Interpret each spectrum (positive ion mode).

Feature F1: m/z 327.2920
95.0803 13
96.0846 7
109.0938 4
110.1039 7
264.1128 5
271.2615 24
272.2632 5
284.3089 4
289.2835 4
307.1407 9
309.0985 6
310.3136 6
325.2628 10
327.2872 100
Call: Tentative composition C20H39O3+. Another ion of the same compound would help confirm this. Retention 5.5 min.

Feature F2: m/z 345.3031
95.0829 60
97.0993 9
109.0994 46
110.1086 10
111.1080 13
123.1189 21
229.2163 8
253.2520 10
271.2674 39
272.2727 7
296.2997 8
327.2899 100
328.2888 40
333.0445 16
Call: Probably MG 17:0, C20H40O4, as [M+H]+. Some main peaks are unassigned, so the spectrum may be mixed. Retention 5.5 min.

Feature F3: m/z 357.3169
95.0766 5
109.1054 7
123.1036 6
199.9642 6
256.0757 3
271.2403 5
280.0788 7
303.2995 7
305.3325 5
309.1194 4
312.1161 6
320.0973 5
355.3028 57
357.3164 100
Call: Tentative formulas, best first: C25H41O+, score 0.13. Retention 6.2 min.

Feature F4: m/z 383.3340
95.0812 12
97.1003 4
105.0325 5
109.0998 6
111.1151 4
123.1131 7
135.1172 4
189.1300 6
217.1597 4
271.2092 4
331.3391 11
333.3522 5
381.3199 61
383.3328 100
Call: Fragments with one fitting formula: 111.1151 C8H15+, 97.1003 C7H13+. Retention 6.4 min.

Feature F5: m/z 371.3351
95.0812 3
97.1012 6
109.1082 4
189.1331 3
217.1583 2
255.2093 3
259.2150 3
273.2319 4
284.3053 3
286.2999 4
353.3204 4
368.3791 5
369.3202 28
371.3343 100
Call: Precursor loses H2O to 353.3204. Fragments with one fitting formula: 97.1012 C7H13+. Retention 6.4 min.

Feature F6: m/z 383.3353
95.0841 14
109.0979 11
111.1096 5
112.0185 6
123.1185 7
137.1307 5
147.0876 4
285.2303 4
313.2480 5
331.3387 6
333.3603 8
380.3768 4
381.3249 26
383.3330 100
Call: Fragments with one fitting formula: 123.1185 C9H15+. Retention 6.4 min.

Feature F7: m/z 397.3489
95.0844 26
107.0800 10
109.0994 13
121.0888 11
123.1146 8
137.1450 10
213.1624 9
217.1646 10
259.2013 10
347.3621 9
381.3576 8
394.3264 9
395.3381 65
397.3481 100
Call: Tentative composition C28H45O+. A better scan would help confirm this. Retention 6.5 min.

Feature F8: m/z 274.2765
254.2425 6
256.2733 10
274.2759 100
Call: The ion is C16H36NO2+. A better scan would help confirm this. Retention 7.1 min.

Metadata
Organism: Streptomyces sp. QL37
Acquired on: microTOF LC
Preparation in this study: Culture extracts diluted 1:10 and analysed by microTOF LC-MS; media controls diluted 1:10 or 1:100.
Genotype: overexpression of SARP under ermE promoter
Medium: R5 medium
Title: Streptomyces species QL37 standards
Tags: standards, pure compounds
